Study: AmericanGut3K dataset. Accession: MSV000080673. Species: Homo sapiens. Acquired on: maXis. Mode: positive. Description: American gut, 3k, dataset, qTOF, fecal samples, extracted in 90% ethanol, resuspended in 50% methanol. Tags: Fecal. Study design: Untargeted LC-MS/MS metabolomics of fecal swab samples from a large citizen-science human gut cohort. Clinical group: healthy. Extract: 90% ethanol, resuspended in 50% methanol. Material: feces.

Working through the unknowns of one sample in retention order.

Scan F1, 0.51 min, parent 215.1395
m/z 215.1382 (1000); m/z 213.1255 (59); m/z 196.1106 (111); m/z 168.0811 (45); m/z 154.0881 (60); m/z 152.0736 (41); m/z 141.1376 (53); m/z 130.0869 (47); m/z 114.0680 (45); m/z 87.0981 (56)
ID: Best ion formula, uncertain: C10H19N2O3+. This scan alone may not settle the call.

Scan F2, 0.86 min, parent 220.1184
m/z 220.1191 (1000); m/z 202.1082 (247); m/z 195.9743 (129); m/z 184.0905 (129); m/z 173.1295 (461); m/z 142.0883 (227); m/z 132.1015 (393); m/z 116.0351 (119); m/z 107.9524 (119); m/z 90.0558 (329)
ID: Ion formula C9H18NO5+; adduct and structure open.

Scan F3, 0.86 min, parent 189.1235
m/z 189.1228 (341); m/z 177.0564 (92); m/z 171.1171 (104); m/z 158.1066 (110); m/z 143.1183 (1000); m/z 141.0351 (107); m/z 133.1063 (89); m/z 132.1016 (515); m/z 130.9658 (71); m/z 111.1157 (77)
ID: Ion C8H17N2O3+, likely [M+H]+ of C8H16N2O3; structure open. Class: Carboxylic acids and derivatives. This scan alone may not settle the call.
Annotated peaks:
- 189.1228 = C8H17N2O3+ precursor
- 143.1183 = C7H15N2O+ (loss of CH2O2)
- 132.1016 = C6H14NO2+ (loss of C2H3NO)
Structure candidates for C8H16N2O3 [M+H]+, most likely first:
- Gly-Ile, CCC(C)C(NC(=O)CN)C(=O)O: 0.15
- other: 0.85

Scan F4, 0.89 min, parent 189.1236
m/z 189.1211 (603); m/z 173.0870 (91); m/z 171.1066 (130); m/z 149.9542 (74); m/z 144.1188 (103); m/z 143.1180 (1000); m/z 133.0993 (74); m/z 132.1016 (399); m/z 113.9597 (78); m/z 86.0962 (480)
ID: Mass differences fit CH2O2 to 143.1180. Tentative formulas, best first: C8H17N2O3+ (56% of fragment height). The first would be C8H16N2O3 as [M+H]+. Under C8H17N2O3+: peaks explained: 143.1180 C7H15N2O+, 132.1016 C6H14NO2+, 86.0962 C5H12N+. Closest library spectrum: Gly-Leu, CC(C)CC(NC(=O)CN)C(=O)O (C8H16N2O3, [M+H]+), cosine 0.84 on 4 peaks; too weak to name it.

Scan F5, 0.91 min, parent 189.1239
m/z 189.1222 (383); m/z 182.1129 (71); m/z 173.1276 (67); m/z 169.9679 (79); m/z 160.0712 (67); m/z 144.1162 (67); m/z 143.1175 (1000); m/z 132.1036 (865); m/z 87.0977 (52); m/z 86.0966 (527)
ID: Ion C8H17N2O3+, likely [M+H]+ of C8H16N2O3; structure open. This scan alone may not settle the call.
Annotated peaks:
- 189.1222 = C8H17N2O3+ precursor
- 143.1175 = C7H15N2O+ (loss of CH2O2)
- 86.0966 = C5H12N+
Structure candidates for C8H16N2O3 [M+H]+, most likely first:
- Gly-Ile, CCC(C)C(NC(=O)CN)C(=O)O: 0.15
- other: 0.85

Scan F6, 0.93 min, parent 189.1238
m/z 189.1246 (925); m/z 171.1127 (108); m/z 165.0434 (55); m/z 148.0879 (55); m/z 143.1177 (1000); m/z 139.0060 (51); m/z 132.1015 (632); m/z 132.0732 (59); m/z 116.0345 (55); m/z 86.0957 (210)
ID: Mass differences fit H2O to 171.1127, CH2O2 to 143.1177. Tentative formulas, best first: C8H17N2O3+ (57% of fragment height). The first would be C8H16N2O3 as [M+H]+. Under C8H17N2O3+: peaks explained: 171.1127 C8H15N2O2+, 143.1177 C7H15N2O+, 132.1015 C6H14NO2+, 116.0345 C4H6NO3+, 86.0957 C5H12N+. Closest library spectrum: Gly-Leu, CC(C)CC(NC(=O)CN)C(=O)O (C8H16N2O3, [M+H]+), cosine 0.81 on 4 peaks; too weak to name it.

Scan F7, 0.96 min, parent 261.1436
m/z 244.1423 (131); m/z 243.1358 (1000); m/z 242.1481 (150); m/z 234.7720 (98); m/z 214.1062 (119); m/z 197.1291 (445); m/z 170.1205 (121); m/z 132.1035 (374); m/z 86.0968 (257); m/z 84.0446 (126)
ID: Ion formula C11H21N2O5+; adduct and structure open. This scan alone may not settle the call.

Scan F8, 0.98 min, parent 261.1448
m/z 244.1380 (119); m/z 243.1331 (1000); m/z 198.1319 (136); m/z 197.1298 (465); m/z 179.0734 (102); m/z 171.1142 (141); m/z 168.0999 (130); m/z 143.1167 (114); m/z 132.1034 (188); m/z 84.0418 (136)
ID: Ion formula C11H21N2O5+; adduct and structure open. This scan alone may not settle the call.

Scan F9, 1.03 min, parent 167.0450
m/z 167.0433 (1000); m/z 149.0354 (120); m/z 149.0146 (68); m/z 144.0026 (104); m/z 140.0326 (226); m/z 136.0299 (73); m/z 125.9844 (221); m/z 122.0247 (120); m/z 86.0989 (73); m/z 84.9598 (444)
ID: Ion formula C7H7N2O3+; adduct and structure open. This scan alone may not settle the call.

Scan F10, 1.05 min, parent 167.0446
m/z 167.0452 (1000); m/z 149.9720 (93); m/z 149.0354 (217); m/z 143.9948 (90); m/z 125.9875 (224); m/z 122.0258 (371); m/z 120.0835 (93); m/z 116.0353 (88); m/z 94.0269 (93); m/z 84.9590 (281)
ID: Ion formula C7H7N2O3+; adduct and structure open. This scan alone may not settle the call.

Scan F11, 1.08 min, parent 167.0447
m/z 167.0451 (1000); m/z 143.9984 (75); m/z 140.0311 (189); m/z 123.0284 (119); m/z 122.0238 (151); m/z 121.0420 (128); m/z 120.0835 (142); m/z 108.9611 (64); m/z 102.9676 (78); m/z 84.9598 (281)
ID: Ion formula C7H7N2O3+; adduct and structure open. This scan alone may not settle the call.

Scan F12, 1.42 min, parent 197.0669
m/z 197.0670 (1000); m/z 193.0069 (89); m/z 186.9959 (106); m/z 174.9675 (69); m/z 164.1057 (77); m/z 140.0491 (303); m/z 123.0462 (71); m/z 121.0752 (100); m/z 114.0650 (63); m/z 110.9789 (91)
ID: Best ion formula, uncertain: C7H9N4O3+.

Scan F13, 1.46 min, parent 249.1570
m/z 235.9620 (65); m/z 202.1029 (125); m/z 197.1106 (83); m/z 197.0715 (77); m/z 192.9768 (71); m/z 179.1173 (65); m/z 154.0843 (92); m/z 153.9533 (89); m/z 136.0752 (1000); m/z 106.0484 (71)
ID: Best ion formula, uncertain: C12H22N2NaO2+. This ion alone may not settle the call.
Annotated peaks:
- 179.1173 = C10H15N2O+ (loss of C2H7NaO)
- 154.0843 = C6H13NNaO2+ (loss of C6H9N)
- 136.0752 = C8H10NO+

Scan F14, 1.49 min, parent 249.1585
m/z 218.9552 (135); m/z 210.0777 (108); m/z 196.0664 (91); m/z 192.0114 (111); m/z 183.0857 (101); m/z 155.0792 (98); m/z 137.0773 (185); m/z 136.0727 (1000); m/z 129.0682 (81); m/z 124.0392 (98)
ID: Best ion formula, uncertain: C12H22N2NaO2+. This ion alone may not settle the call.
Annotated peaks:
- 155.0792 = C5H12N2NaO2+ (loss of C7H10)
- 136.0727 = C6H11NNaO+
- 124.0392 = C6H6NO2+

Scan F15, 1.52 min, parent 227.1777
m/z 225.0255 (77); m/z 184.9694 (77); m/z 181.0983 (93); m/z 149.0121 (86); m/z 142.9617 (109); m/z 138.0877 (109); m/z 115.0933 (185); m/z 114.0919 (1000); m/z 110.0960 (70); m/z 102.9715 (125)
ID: The ion at 114.0919 would be the monomer if this is a proton-bound dimer. Fragments with one fitting formula: 114.0919 C6H12NO+.
